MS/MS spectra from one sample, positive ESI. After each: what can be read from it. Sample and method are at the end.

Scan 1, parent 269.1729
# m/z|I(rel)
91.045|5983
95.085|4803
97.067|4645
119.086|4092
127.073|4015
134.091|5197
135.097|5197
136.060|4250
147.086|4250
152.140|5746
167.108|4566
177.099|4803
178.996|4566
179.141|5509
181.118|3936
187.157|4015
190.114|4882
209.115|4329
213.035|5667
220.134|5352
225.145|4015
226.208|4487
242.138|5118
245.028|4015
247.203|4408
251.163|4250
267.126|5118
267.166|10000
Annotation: Ion formula probably C15H25O4+. A better scan would help confirm this. Much of the strong signal is not assigned to this ion. It comes off at 4.0 min.

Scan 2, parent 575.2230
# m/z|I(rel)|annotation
261.108|4216|C13H18NaO4+
262.112|614|
337.103|10000|C18H18NaO5+
338.104|1652|
Annotation: Ion formula probably C31H36NaO9+. It comes off at 4.0 min.

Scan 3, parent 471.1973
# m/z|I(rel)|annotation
233.076|3323|C11H14NaO4+
261.107|10000|C13H18NaO4+
262.086|703|
262.115|2236|
367.177|322|
469.267|532|
469.301|447|
471.201|535|precursor
Annotation: Likely formula C24H32O8 ([M+Na]+, ion C24H32NaO8+). It comes off at 4.0 min.

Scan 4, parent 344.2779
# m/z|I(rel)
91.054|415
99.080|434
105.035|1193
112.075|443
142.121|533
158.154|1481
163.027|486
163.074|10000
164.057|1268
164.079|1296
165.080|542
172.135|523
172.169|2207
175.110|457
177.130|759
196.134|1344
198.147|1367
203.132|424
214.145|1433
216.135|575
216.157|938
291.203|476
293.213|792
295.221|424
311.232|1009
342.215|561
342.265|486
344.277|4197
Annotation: Ion formula probably C19H38NO4+. A better scan would help confirm this. Much of the strong signal is not assigned to this ion. It comes off at 4.1 min.

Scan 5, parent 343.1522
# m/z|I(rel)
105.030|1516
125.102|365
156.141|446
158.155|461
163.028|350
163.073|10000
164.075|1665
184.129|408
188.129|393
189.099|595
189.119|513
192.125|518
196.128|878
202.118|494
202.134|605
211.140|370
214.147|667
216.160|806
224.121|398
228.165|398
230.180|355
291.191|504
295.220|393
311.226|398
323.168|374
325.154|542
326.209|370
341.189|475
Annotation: Ion formula C20H23O5+; adduct and structure open. Much of the strong signal is not assigned to this ion. It comes off at 4.1 min.

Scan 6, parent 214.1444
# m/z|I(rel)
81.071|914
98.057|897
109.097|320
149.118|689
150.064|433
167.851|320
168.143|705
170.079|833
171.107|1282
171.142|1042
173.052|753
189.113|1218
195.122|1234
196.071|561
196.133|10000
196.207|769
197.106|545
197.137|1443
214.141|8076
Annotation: Losses from the precursor: H2O to 196.133. Ranked ion formulas (unconfirmed): C11H20NO3+ 0.75. If right, neutral C11H19NO3, [M+H]+. If C11H20NO3+: peaks explained: 196.133 C11H18NO2+, 149.118 C7H17O3+, 81.071 C6H9+. It comes off at 4.1 min.

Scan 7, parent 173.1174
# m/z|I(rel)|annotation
79.053|612|C6H7+ (C3H10O3 lost)
109.100|1575|C8H13+ (CH2O2 + H2O lost)
119.089|816|
136.080|525|
148.997|379|
154.114|248|
154.847|321|
155.056|758|
155.108|1749|C9H15O2+ (H2O lost)
156.111|699|
173.117|10000|precursor
Annotation: Likely formula C9H16O3 ([M+H]+, ion C9H17O3+). A better scan would help confirm this. It comes off at 4.2 min.

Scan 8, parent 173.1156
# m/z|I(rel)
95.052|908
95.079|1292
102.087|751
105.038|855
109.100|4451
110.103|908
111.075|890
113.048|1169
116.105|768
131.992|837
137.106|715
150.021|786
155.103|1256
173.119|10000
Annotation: Ion formula C9H17O3+; adduct and structure open. A better scan would help confirm this. It comes off at 4.2 min.

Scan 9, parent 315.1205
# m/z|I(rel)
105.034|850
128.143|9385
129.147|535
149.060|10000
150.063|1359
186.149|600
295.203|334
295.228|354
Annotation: Ion formula probably C18H19O5+. A better scan would help confirm this. It comes off at 4.2 min.

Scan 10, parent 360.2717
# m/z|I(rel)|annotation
93.070|928|C7H9+
107.090|946|
115.061|826|
140.140|992|
154.123|872|C9H16NO+
156.135|918|
163.077|3279|C10H11O2+ (C9H27NO3 lost)
165.087|1019|
170.113|872|
170.151|7656|
171.161|1718|
172.168|4316|C10H22NO+ (C9H16O4 lost)
173.170|1083|
175.097|881|C8H15O4+ (C11H23NO lost)
196.132|3472|C11H18NO2+ (C8H20O3 lost)
210.125|1139|
210.151|1937|
214.115|2067|
214.145|10000|C11H20NO3+ (C8H18O2 lost)
215.151|1543|
228.162|6279|C12H22NO3+ (C7H16O2 lost)
229.162|1561|
277.210|854|
324.259|1267|
342.264|3994|C19H36NO4+ (H2O lost)
358.225|1019|
358.290|1166|
360.273|5337|precursor
Annotation: Ion formula probably C19H38NO5+. It comes off at 4.2 min.

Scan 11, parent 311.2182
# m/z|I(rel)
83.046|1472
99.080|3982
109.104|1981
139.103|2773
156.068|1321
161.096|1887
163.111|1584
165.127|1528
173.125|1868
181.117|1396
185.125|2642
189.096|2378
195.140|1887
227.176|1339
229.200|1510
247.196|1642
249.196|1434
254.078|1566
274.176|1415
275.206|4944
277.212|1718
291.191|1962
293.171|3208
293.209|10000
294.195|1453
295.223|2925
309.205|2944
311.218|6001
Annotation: Losses from the precursor: H2O to 293.209. It comes off at 4.2 min.

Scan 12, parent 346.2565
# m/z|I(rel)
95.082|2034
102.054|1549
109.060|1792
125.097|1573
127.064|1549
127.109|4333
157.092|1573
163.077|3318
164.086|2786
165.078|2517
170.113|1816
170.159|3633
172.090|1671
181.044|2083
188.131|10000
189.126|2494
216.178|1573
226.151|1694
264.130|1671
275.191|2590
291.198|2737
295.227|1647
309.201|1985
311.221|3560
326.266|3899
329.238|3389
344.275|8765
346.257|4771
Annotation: Ion formula probably C18H36NO5+. A better scan would help confirm this. Much of the strong signal is not assigned to this ion. It comes off at 4.2 min.

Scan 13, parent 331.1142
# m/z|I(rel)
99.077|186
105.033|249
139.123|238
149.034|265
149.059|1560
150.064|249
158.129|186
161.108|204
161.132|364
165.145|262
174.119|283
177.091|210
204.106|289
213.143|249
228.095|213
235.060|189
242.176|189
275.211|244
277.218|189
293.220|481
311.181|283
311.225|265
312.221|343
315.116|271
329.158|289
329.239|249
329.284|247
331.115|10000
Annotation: Ion formula probably C18H19O6+. A better scan would help confirm this. It comes off at 4.3 min.

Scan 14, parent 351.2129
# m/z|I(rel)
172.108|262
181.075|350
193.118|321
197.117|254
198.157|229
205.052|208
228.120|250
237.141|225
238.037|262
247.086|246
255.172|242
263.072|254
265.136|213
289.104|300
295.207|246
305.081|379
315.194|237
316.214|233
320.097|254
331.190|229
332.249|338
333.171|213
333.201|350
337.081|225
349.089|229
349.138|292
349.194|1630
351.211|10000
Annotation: Losses from the precursor: 2 H2O to 315.194. Ranked ion formulas (unconfirmed): C15H31N2O7+ 0.12. It comes off at 4.3 min.

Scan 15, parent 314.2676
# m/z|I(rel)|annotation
105.035|1095|C7H5O+
142.119|388|
142.159|3530|C9H20N+ (C9H16O3 lost)
149.059|10000|
150.064|1381|
154.120|1131|
165.122|408|
172.133|8799|C9H18NO2+ (C9H18O lost)
173.118|1154|C9H17O3+ (C9H19N lost)
173.139|904|
185.117|388|
277.203|549|
295.222|717|
314.270|8125|precursor
Annotation: Ion formula probably C18H36NO3+. It comes off at 4.3 min.

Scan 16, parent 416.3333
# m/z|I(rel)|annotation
97.100|309|C7H13+
125.097|447|C8H13O+
130.122|2764|C7H16NO+
131.093|299|
131.128|265|
166.130|166|
171.093|181|
172.135|209|C9H18NO2+
189.109|540|
200.200|202|C12H26NO+
227.128|465|C12H19O4+ (C11H27NO lost)
230.210|311|C13H28NO2+ (C10H18O3 lost)
261.074|204|
261.109|245|
272.194|175|
272.229|261|
284.220|184|C16H30NO3+ (C7H16O2 lost)
302.232|4207|C16H32NO4+ (C7H14O lost)
303.235|540|
381.231|175|
396.282|224|
397.210|209|
398.211|182|
398.272|186|
398.332|349|
399.214|275|
399.306|200|
416.335|10000|precursor
Annotation: Ion formula probably C23H46NO5+. A better scan would help confirm this. It comes off at 4.3 min.

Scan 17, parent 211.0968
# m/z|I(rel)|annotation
83.046|554|
91.038|923|C3H7O3+ (C8H8O lost)
92.055|673|
93.068|630|C7H9+ (C4H6O4 lost)
94.962|500|
95.090|1509|
97.099|543|
99.075|673|
105.034|3430|C7H5O+ (C4H10O3 lost)
106.041|793|
107.078|749|
109.057|521|
122.106|749|
147.119|1097|
149.030|1868|
149.061|10000|C9H9O2+ (C2H6O2 lost)
149.097|1194|C10H13O+ (CH2O3 lost)
150.033|576|
150.064|1324|
157.101|1108|
159.085|521|
175.109|1227|
177.124|695|
193.106|2225|
193.127|3442|
193.191|597|
194.134|684|
211.098|2041|precursor
Annotation: Likely formula C11H14O4 ([M+H]+, ion C11H15O4+). Class: Benzene and substituted derivatives. A better scan would help confirm this. It comes off at 4.4 min.
Chance of each structure for C11H14O4 [M+H]+: 2-(2-Hydroxyethoxy)ethyl benzoate, O=C(OCCOCCO)c1ccccc1: 0.45 | none of these: 0.55

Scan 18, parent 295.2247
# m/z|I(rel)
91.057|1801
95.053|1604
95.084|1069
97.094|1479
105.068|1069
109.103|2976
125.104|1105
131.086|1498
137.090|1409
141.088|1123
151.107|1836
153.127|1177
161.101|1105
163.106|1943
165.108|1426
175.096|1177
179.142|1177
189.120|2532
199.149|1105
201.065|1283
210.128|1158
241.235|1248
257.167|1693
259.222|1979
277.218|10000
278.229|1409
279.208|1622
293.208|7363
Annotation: Ion formula probably C18H31O3+. Much of the strong signal is not assigned to this ion. It comes off at 4.4 min.

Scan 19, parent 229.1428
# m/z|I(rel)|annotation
81.032|1301|C5H5O+ (C7H16O3 lost)
116.039|1066|
121.097|643|
122.074|313|
149.067|1364|
157.076|800|
163.068|517|
165.075|1050|
175.110|1129|C12H15O+ (3 H2O lost)
176.098|815|
184.122|737|
189.079|847|
193.121|3401|C12H17O2+ (2 H2O lost)
194.128|737|
210.111|564|
210.159|611|
211.133|10000|C12H19O3+ (H2O lost)
212.125|2335|
213.134|721|
Annotation: Ion formula probably C12H21O4+. It comes off at 4.4 min.

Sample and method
Organism or sample type: Homo sapiens
Mass spectrometer: maXis
Study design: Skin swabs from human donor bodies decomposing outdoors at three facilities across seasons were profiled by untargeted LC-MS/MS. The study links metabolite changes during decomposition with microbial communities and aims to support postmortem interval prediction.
Extract: 80% methanol
Method: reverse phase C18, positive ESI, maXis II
Material: skin swab
Treatment: decomposition of donor body outdoors
Clinical group: deceased
Project: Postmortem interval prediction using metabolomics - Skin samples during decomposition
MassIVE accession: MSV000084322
